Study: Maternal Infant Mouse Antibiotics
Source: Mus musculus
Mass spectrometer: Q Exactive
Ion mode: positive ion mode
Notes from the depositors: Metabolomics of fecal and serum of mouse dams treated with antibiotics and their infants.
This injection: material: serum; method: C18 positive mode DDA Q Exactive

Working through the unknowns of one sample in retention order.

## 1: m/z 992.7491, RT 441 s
(89.0598 999) = C4H9O2+
(133.0860 434) = C6H13O3+
(71.0860 261) = C5H11+
(57.0703 228) = C4H9+
(87.0442 183) = C4H7O2+
(85.1013 147) = C6H13+
(73.0652 98) = C4H9O+
(117.0912 82) = C6H13O2+
(903.1299 80)
(177.1119 69) = C8H17O4+
(538.4276 66)
(309.6891 65)
(737.6428 62)
(463.5247 62) = C33H67+
(107.0707 57) = C4H11O3+
(743.4139 57)
(585.5892 56)
(268.7716 55)
Which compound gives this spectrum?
Tentatively CCCCCCCCCCCCCCCCCCOCCOCCOCCOCCOCCOCCOCCOCCOCCOCCOCCOCCOCCOCCOCCOCCO or a related isomer (C50H102O17, [M+NH4]+).
Candidates for C50H102O17 [M+NH4]+, with the chance of each: 0.40 CCCCCCCCCCCCCCCCCCOCCOCCOCCOCCOCCOCCOCCOCCOCCOCCOCCOCCOCCOCCOCCOCCO | 0.07 CC(C)CCCCCCCCCCCCCCCOCCOCCOCCOCCOCCOCCOCCOCCOCCOCCOCCOCCOCCOCCOCCOCCO | 0.53 something else

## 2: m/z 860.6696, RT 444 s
(89.0598 999) = C4H9O2+
(133.0861 496) = C6H13O3+
(57.0704 270) = C4H9+
(184.0735 258) = C9H12O4+•
(71.0859 245) = C5H11+
(87.0442 197) = C4H7O2+
(85.1013 194) = C6H13+
(73.0651 141) = C4H9O+
(97.1014 85) = C7H13+
(177.1125 85) = C8H17O4+
(117.0912 84) = C6H13O2+
(69.0703 77) = C5H9+
(90.0631 57)
(59.0496 46) = C3H7O+
(131.0704 37)
(111.1169 36)
(86.0966 29)
(185.0769 28)
What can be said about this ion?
Ion C44H94NO14+, likely [M+NH4]+ of C44H90O14; structure open.
Candidates for C44H90O14 [M+NH4]+, with the chance of each: 0.51 CCCCCCCCCCCCCCCCCCOCCOCCOCCOCCOCCOCCOCCOCCOCCOCCOCCOCCOCCO | 0.49 something else

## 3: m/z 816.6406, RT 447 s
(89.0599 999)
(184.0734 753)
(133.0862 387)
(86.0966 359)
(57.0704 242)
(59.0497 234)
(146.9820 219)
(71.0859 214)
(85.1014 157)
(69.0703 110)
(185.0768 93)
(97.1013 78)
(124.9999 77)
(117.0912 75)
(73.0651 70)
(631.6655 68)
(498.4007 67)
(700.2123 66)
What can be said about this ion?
Fragments with one fitting formula: 133.0862 C6H13O3+, 117.0912 C6H13O2+, 97.1013 C7H13+, 89.0599 C4H9O2+, 86.0966 C5H12N+, 85.1014 C6H13+, 73.0651 C4H9O+, 71.0859 C5H11+, 69.0703 C5H9+, 59.0497 C3H7O+, 57.0704 C4H9+.

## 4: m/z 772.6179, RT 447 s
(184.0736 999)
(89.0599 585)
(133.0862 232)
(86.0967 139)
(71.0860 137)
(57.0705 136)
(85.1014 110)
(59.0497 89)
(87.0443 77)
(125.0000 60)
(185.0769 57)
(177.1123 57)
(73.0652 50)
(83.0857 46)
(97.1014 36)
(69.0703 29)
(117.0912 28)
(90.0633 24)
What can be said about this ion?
Fragments with one fitting formula: 133.0862 C6H13O3+, 89.0599 C4H9O2+, 87.0443 C4H7O2+, 86.0967 C5H12N+, 85.1014 C6H13+, 73.0652 C4H9O+, 71.0860 C5H11+, 59.0497 C3H7O+.

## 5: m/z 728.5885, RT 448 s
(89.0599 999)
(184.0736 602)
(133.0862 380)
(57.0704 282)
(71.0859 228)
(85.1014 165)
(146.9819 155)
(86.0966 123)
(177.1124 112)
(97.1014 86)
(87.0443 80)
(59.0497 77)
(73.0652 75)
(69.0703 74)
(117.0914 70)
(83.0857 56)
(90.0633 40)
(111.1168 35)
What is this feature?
Fragments with one fitting formula: 133.0862 C6H13O3+, 117.0914 C6H13O2+, 97.1014 C7H13+, 89.0599 C4H9O2+, 87.0443 C4H7O2+, 86.0966 C5H12N+, 85.1014 C6H13+, 83.0857 C6H11+, 73.0652 C4H9O+, 71.0859 C5H11+, 69.0703 C5H9+, 59.0497 C3H7O+, 57.0704 C4H9+.

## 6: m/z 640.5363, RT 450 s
(89.0599 999)
(133.0861 464)
(57.0704 285) = C4H9+
(71.0859 221) = C5H11+
(85.1013 145) = C6H13+
(177.1124 109)
(97.1013 101) = C7H13+
(83.0859 56) = C6H11+
(117.0911 41) = C6H13O2+
(87.0441 38)
(636.7607 36)
(337.2675 34)
(575.2297 34)
(547.7546 34)
(403.3883 34)
(494.5927 33)
(148.1956 32)
(561.1273 32)
What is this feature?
Tentatively CCCCCCCCCCCCCCCCCCOCCOCCOCCOCCOCCOCCOCCOCCO or a related isomer (C34H70O9, [M+NH4]+). Likely class: Organooxygen compounds.
Candidates for C34H70O9 [M+NH4]+, with the chance of each: 0.61 CCCCCCCCCCCCCCCCCCOCCOCCOCCOCCOCCOCCOCCOCCO | 0.39 something else

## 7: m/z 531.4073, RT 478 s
(105.0006 999) = C3H5O2S+
(57.0704 270) = C4H9+
(73.0288 211) = C3H5O2+
(71.0859 144) = C5H11+
(85.1013 142) = C6H13+
(151.0966 66) = C6H15O4+
(97.1013 62) = C7H13+
(77.0059 55) = C2H5OS+
(111.1171 54) = C8H15+
(83.9897 44)
(355.9033 44)
(61.0219 43)
(99.0683 42)
(69.0703 41) = C5H9+
(50.0369 33)
(50.9080 31)
What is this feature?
Likely CCCCCCCCCCCCOC(=O)CCSCCC(=O)OCCCCCCC(O)CCCCC or a close isomer (C30H58O5S, [M+H]+).
Candidates for C30H58O5S [M+H]+, with the chance of each: 0.30 Didodecyl 3,3'-sulphinylbispropionate, CCCCCCCCCCCCOC(=O)CC[S+]([O-])CCC(=O)OCCCCCCCCCCCC | 0.05 CCCCCCCCCCCCOC(=O)CCSCCC(=O)OCCCCCCC(O)CCCCC | 0.04 CCCCCCCCCCCCOC(=O)CCSCC(O)C(=O)OCCCCCCCCCCCC | 0.03 CC(C)CCCCCCCCCOC(=O)CC[S+]([O-])CCC(=O)OCCCCCCCCCC(C)C (in silico) | 0.03 CCCCCCCCCCCCOC(=O)CCSCCC(=O)OCCCCCCCCCCCCO (in silico) | 0.55 something else

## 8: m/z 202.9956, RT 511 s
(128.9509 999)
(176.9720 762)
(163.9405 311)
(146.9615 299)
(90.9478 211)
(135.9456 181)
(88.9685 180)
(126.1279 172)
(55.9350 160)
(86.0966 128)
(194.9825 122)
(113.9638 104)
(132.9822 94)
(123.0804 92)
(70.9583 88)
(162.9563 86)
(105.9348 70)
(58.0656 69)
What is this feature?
Reads as inorganic or metal-containing ion.
